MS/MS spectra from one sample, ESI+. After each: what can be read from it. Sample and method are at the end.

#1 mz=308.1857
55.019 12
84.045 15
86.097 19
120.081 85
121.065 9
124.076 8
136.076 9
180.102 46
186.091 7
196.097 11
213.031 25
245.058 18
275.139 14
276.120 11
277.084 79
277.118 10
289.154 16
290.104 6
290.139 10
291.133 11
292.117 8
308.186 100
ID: Likely formula C17H25NO4 ([M+H]+, ion C17H26NO4+). RT 4.4 min.
Assigned peaks: 55.019 C3H3O+; 84.045 C4H6NO+; 86.097 C5H12N+; 120.081 C8H10N+ (C9H16O4 lost); 121.065 C8H9O+ (C9H17NO3 lost); 124.076 C7H10NO+ (C10H16O3 lost); 136.076 C8H10NO+ (C9H16O3 lost); 180.102 C10H14NO2+ (C7H12O2 lost); 196.097 C10H14NO3+ (C7H12O lost); 308.186 C17H26NO4+ (precursor)

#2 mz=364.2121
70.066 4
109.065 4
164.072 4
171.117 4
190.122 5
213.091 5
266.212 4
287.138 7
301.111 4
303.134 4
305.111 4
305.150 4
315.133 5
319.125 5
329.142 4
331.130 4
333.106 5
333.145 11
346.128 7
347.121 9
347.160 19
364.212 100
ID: Best ion formula, uncertain: C20H30NO5+. RT 4.3 min.

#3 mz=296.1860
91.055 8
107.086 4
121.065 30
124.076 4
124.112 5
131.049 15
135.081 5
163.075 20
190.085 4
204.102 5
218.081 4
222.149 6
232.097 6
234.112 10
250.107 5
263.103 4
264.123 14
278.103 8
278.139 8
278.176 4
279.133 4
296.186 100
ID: Likely formula C16H25NO4 ([M+H]+, ion C16H26NO4+). RT 4.3 min.
Assigned peaks: 91.055 C7H7+; 107.086 C8H11+ (C8H15NO4 lost); 121.065 C8H9O+ (C8H17NO3 lost); 124.076 C7H10NO+ (C9H16O3 lost); 124.112 C8H14N+ (C8H12O4 lost); 131.049 C9H7O+ (C7H19NO3 lost); 135.081 C9H11O+ (C7H15NO3 lost); 163.075 C10H11O2+ (C6H15NO2 lost); 222.149 C13H20NO2+ (C3H6O2 lost); 234.112 C13H16NO3+ (C3H10O lost); 278.176 C16H24NO3+ (H2O lost); 296.186 C16H26NO4+ (precursor)

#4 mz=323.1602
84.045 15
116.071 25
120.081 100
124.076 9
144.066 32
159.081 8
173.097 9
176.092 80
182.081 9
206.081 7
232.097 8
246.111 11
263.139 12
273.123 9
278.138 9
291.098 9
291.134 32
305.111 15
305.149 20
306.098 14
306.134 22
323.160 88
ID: Tentatively COC(=O)CCC(NC(=O)C(N)Cc1ccccc1)C(=O)OC or a related isomer (C16H22N2O5, [M+H]+). Likely class: Carboxylic acids and derivatives. RT 4.3 min.
Ranked candidates for C16H22N2O5 [M+H]+: COC(=O)CCC(NC(=O)C(N)Cc1ccccc1)C(=O)OC: 0.69; not listed: 0.31
Assigned peaks: 84.045 C4H6NO+; 116.071 C5H10NO2+; 120.081 C8H10N+; 124.076 C7H10NO+ (C9H13NO4 lost); 144.066 C6H10NO3+ (C10H13NO2 lost); 159.081 C11H11O+ (C5H12N2O4 lost); 173.097 C12H13O+ (C4H10N2O4 lost); 176.092 C7H14NO4+ (C9H9NO lost); 182.081 C9H12NO3+ (C7H11NO2 lost); 206.081 C11H12NO3+ (C5H11NO2 lost); 232.097 C13H14NO3+ (C3H9NO2 lost); 263.139 C14H19N2O3+ (C2H4O2 lost); 291.134 C15H19N2O4+ (CH4O lost); 305.149 C16H21N2O4+ (H2O lost); 306.134 C16H20NO5+ (NH3 lost); 323.160 C16H23N2O5+ (precursor)

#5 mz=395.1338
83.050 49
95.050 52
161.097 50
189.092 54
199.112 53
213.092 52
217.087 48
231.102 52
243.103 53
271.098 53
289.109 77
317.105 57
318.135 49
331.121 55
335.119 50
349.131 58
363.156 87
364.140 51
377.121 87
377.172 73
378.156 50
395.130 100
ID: Best ion formula, uncertain: C19H23O9+. RT 5.0 min.
Assigned peaks: 83.050 C5H7O+; 95.050 C6H7O+; 161.097 C11H13O+; 189.092 C12H13O2+; 199.112 C14H15O+ (C5H8O8 lost); 213.092 C14H13O2+ (C5H10O7 lost); 217.087 C13H13O3+ (C6H10O6 lost); 231.102 C14H15O3+ (C5H8O6 lost); 243.103 C15H15O3+ (C4H8O6 lost); 271.098 C16H15O4+ (C3H8O5 lost); 395.130 C19H23O9+ (precursor)

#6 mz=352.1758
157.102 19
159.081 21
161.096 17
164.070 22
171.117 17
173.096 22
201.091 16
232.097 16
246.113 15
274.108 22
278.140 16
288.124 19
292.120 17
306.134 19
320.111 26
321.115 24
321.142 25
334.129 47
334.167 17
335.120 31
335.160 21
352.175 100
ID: Best ion formula, uncertain: C18H26NO6+. RT 4.5 min.
Assigned peaks: 157.102 C12H13+ (C6H13NO6 lost); 159.081 C11H11O+ (C7H15NO5 lost); 161.096 C11H13O+ (C7H13NO5 lost); 164.070 C9H10NO2+ (C9H16O4 lost); 171.117 C13H15+ (C5H11NO6 lost); 173.096 C12H13O+ (C6H13NO5 lost); 201.091 C13H13O2+ (C5H13NO4 lost); 232.097 C13H14NO3+ (C5H12O3 lost); 246.113 C14H16NO3+ (C4H10O3 lost); 274.108 C15H16NO4+ (C3H10O2 lost); 278.140 C15H20NO4+ (C3H6O2 lost); 288.124 C16H18NO4+ (C2H8O2 lost); 292.120 C15H18NO5+ (C3H8O lost); 306.134 C16H20NO5+ (C2H6O lost); 334.167 C18H24NO5+ (H2O lost); 352.175 C18H26NO6+ (precursor)

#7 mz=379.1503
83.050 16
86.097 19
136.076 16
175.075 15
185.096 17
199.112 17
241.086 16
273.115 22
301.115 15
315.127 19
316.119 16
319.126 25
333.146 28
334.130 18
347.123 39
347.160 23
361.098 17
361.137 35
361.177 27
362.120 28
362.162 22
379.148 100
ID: Best ion formula, uncertain: C18H23N2O7+. The call may need more than this one scan. RT 4.5 min.
Assigned peaks: 83.050 C5H7O+; 86.097 C5H12N+; 136.076 C8H10NO+; 175.075 C11H11O2+; 185.096 C13H13O+ (C5H10N2O6 lost); 199.112 C14H15O+ (C4H8N2O6 lost); 241.086 C15H13O3+ (C3H10N2O4 lost); 316.119 C17H18NO5+ (CH5NO2 lost); 333.146 C17H21N2O5+ (CH2O2 lost); 334.130 C17H20NO6+ (CH3NO lost); 379.148 C18H23N2O7+ (precursor)

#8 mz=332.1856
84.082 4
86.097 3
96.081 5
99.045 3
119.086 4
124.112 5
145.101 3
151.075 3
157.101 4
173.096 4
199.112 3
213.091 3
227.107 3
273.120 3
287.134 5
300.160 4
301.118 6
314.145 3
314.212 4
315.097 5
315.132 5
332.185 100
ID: Best ion formula, uncertain: C19H26NO4+. RT 4.5 min.
Assigned peaks: 99.045 C5H7O2+; 119.086 C9H11+; 145.101 C11H13+ (C8H13NO4 lost); 151.075 C9H11O2+ (C10H15NO2 lost); 157.101 C12H13+ (C7H13NO4 lost); 173.096 C12H13O+ (C7H13NO3 lost); 199.112 C14H15O+ (C5H11NO3 lost); 213.091 C14H13O2+ (C5H13NO2 lost); 227.107 C15H15O2+ (C4H11NO2 lost); 300.160 C18H22NO3+ (CH4O lost); 332.185 C19H26NO4+ (precursor)

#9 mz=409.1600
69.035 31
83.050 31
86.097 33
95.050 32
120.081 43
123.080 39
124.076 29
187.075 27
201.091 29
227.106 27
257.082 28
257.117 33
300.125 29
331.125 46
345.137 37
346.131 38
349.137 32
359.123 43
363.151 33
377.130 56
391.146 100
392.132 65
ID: Best ion formula, uncertain: C19H25N2O8+. Another ion of the same compound would help confirm this. RT 4.4 min.
Assigned peaks: 69.035 C4H5O+; 83.050 C5H7O+; 86.097 C5H12N+; 95.050 C6H7O+; 120.081 C8H10N+; 124.076 C7H10NO+; 201.091 C13H13O2+; 227.106 C15H15O2+ (C4H10N2O6 lost); 257.082 C15H13O4+ (C4H12N2O4 lost); 257.117 C16H17O3+ (C3H8N2O5 lost); 300.125 C17H18NO4+ (C2H7NO4 lost); 346.131 C18H20NO6+ (CH5NO2 lost)

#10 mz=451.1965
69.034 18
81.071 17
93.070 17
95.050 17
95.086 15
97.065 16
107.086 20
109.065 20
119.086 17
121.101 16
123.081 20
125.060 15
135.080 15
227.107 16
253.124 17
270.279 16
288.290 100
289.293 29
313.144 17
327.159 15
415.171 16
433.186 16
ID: Likely formula C23H30O9 ([M+H]+, ion C23H31O9+). RT 7.5 min.
Assigned peaks: 69.034 C4H5O+; 81.071 C6H9+; 93.070 C7H9+; 95.050 C6H7O+; 95.086 C7H11+; 97.065 C6H9O+; 107.086 C8H11+; 109.065 C7H9O+; 119.086 C9H11+; 125.060 C7H9O2+; 135.080 C9H11O+; 227.107 C15H15O2+; 253.124 C17H17O2+ (C6H14O7 lost); 313.144 C19H21O4+ (C4H10O5 lost); 327.159 C20H23O4+ (C3H8O5 lost); 433.186 C23H29O8+ (H2O lost)

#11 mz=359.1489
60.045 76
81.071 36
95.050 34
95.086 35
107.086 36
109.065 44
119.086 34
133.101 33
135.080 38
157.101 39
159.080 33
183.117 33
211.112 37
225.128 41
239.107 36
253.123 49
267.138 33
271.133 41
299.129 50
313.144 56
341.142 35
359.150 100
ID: Likely formula C20H22O6 ([M+H]+, ion C20H23O6+). RT 6.6 min.
Assigned peaks: 81.071 C6H9+; 95.050 C6H7O+; 95.086 C7H11+; 107.086 C8H11+; 109.065 C7H9O+; 119.086 C9H11+; 135.080 C9H11O+; 157.101 C12H13+; 159.080 C11H11O+; 183.117 C14H15+ (C6H8O6 lost); 211.112 C15H15O+ (C5H8O5 lost); 225.128 C16H17O+ (C4H6O5 lost); 239.107 C16H15O2+ (C4H8O4 lost); 253.123 C17H17O2+ (C3H6O4 lost); 267.138 C18H19O2+ (C2H4O4 lost); 271.133 C17H19O3+ (C3H4O3 lost); 299.129 C18H19O4+ (C2H4O2 lost); 313.144 C19H21O4+ (CH2O2 lost); 359.150 C20H23O6+ (precursor)

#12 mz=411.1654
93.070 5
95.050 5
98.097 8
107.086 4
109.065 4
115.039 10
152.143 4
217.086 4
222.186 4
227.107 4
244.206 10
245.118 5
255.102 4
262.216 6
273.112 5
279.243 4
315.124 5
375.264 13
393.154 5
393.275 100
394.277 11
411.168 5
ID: Likely formula C20H26O9 ([M+H]+, ion C20H27O9+). RT 6.7 min.

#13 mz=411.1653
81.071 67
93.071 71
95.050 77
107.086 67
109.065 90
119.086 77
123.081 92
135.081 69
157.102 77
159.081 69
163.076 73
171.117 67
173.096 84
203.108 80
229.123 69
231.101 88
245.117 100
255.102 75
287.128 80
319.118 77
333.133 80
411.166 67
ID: Likely formula C20H26O9 ([M+H]+, ion C20H27O9+). RT 7.4 min.
Assigned peaks: 81.071 C6H9+; 93.071 C7H9+; 95.050 C6H7O+; 107.086 C8H11+; 109.065 C7H9O+; 119.086 C9H11+; 135.081 C9H11O+; 157.102 C12H13+; 159.081 C11H11O+; 163.076 C10H11O2+; 171.117 C13H15+; 173.096 C12H13O+; 203.108 C13H15O2+; 229.123 C15H17O2+ (C5H10O7 lost); 287.128 C17H19O4+ (C3H8O5 lost); 319.118 C17H19O6+ (C3H8O3 lost); 333.133 C18H21O6+ (C2H6O3 lost); 411.166 C20H27O9+ (precursor)

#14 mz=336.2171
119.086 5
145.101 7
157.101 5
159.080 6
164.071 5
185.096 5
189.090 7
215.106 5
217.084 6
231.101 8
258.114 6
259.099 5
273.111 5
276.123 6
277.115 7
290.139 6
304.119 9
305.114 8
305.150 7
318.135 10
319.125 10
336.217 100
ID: Best ion formula, uncertain: C19H30NO4+. RT 5.1 min.

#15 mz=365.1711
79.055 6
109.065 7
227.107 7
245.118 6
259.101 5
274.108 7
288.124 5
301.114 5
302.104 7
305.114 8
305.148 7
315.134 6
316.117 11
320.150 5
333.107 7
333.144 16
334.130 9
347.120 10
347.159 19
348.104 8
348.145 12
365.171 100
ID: Composition C18H25N2O6+; not identified further. RT 4.4 min.
Assigned peaks: 79.055 C6H7+; 109.065 C7H9O+; 227.107 C15H15O2+ (C3H10N2O4 lost); 245.118 C15H17O3+ (C3H8N2O3 lost); 274.108 C15H16NO4+ (C3H9NO2 lost); 288.124 C16H18NO4+ (C2H7NO2 lost); 302.104 C16H16NO5+ (C2H9NO lost); 305.114 C15H17N2O5+ (C3H8O lost); 320.150 C17H22NO5+ (CH3NO lost); 333.144 C17H21N2O5+ (CH4O lost); 334.130 C17H20NO6+ (CH5N lost); 348.145 C18H22NO6+ (NH3 lost); 365.171 C18H25N2O6+ (precursor)

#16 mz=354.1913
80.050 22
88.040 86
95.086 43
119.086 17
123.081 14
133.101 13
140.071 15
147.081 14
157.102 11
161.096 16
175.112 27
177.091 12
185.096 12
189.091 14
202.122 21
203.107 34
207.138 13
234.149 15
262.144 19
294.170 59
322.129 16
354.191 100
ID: Likely formula C18H27NO6 ([M+H]+, ion C18H28NO6+). RT 5.9 min.
Assigned peaks: 80.050 C5H6N+; 88.040 C3H6NO2+; 95.086 C7H11+; 119.086 C9H11+; 140.071 C7H10NO2+; 147.081 C10H11O+; 157.102 C12H13+ (C6H15NO6 lost); 161.096 C11H13O+ (C7H15NO5 lost); 175.112 C12H15O+ (C6H13NO5 lost); 177.091 C11H13O2+ (C7H15NO4 lost); 185.096 C13H13O+ (C5H15NO5 lost); 189.091 C12H13O2+ (C6H15NO4 lost); 203.107 C13H15O2+ (C5H13NO4 lost); 207.138 C13H19O2+ (C5H9NO4 lost); 234.149 C14H20NO2+ (C4H8O4 lost); 262.144 C15H20NO3+ (C3H8O3 lost); 294.170 C16H24NO4+ (C2H4O2 lost); 354.191 C18H28NO6+ (precursor)

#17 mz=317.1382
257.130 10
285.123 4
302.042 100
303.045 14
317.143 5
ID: Best ion formula, uncertain: C18H21O5+. Possibly formed in the source. RT 7.4 min.

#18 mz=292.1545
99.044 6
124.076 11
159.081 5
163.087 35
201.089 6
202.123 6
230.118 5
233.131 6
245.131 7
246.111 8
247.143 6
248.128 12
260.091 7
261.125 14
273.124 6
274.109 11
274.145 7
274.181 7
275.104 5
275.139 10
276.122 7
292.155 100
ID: Best ion formula, uncertain: C16H22NO4+. The call may need more than this one scan. RT 4.4 min.

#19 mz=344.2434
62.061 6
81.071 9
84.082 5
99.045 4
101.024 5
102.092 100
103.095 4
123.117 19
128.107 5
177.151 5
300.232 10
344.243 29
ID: Likely formula C18H33NO5 ([M+H]+, ion C18H34NO5+). RT 5.2 min.
Assigned peaks: 62.061 C2H8NO+; 81.071 C6H9+; 84.082 C5H10N+; 101.024 C4H5O3+; 102.092 C5H12NO+; 123.117 C9H15+; 128.107 C7H14NO+; 344.243 C18H34NO5+ (precursor)

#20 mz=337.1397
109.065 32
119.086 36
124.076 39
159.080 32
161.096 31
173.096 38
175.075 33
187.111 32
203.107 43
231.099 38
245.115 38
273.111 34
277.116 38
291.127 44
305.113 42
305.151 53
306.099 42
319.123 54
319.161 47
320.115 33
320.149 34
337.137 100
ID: Best ion formula, uncertain: C16H21N2O6+. The call may need more than this one scan. RT 5.2 min.
Assigned peaks: 109.065 C7H9O+; 119.086 C9H11+; 124.076 C7H10NO+; 159.080 C11H11O+ (C5H10N2O5 lost); 161.096 C11H13O+ (C5H8N2O5 lost); 173.096 C12H13O+ (C4H8N2O5 lost); 187.111 C13H15O+ (C3H6N2O5 lost); 203.107 C13H15O2+ (C3H6N2O4 lost); 231.099 C9H15N2O5+ (C7H6O lost); 245.115 C10H17N2O5+ (C6H4O lost); 306.099 C15H16NO6+ (CH5N lost); 320.115 C16H18NO6+ (NH3 lost); 337.137 C16H21N2O6+ (precursor)

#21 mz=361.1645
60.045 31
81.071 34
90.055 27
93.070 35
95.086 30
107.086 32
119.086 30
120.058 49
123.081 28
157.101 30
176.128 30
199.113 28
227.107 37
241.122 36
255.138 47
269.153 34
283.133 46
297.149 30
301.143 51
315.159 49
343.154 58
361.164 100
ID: Likely formula C20H24O6 ([M+H]+, ion C20H25O6+). RT 7.3 min.
Assigned peaks: 81.071 C6H9+; 93.070 C7H9+; 95.086 C7H11+; 107.086 C8H11+; 119.086 C9H11+; 120.058 C8H8O+•; 157.101 C12H13+; 199.113 C14H15O+ (C6H10O5 lost); 227.107 C15H15O2+ (C5H10O4 lost); 241.122 C16H17O2+ (C4H8O4 lost); 255.138 C17H19O2+ (C3H6O4 lost); 283.133 C18H19O3+ (C2H6O3 lost); 297.149 C19H21O3+ (CH2O2 + H2O lost); 301.143 C18H21O4+ (C2H4O2 lost); 315.159 C19H23O4+ (CH2O2 lost); 343.154 C20H23O5+ (H2O lost); 361.164 C20H25O6+ (precursor)

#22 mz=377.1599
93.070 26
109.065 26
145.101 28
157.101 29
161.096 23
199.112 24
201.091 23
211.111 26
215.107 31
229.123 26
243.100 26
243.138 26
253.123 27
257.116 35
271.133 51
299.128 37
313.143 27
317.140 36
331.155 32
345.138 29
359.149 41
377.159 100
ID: Likely formula C20H24O7 ([M+H]+, ion C20H25O7+). RT 6.7 min.
Assigned peaks: 93.070 C7H9+; 109.065 C7H9O+; 145.101 C11H13+; 157.101 C12H13+; 161.096 C11H13O+; 199.112 C14H15O+ (C6H10O6 lost); 201.091 C13H13O2+ (C7H12O5 lost); 211.111 C15H15O+ (C5H10O6 lost); 215.107 C14H15O2+ (C6H10O5 lost); 229.123 C15H17O2+ (C5H8O5 lost); 243.138 C16H19O2+ (C4H6O5 lost); 253.123 C17H17O2+ (C3H8O5 lost); 271.133 C17H19O3+ (C3H6O4 lost); 299.128 C18H19O4+ (C2H6O3 lost); 317.140 C18H21O5+ (C2H4O2 lost); 331.155 C19H23O5+ (CH2O2 lost); 359.149 C20H23O6+ (H2O lost); 377.159 C20H25O7+ (precursor)

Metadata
Listed for the study as a whole: Synechococcus, environmental samples
Acquired on: Q Exactive
Method: Pos mode, MS2
Project: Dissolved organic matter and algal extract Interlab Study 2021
